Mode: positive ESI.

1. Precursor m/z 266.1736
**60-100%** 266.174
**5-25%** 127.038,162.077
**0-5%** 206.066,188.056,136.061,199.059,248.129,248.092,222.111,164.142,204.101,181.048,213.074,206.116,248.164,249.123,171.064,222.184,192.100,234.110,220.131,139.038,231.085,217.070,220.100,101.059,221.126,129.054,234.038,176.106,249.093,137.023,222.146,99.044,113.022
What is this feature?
Ion formula probably C15H24NO3+. RT 124 s.

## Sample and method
Listed for the study as a whole: environmental samples, Synechococcus
Instrument: Q Exactive Plus
Preparation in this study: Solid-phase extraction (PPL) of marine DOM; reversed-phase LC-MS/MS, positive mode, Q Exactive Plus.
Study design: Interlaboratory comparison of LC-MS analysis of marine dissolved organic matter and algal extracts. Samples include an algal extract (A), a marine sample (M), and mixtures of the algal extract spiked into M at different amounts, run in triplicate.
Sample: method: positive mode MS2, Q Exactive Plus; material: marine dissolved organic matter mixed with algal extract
Title: DOM Inter-Laboratory-LCMS-2021-Lab030
Keywords: DOM, Interlab study
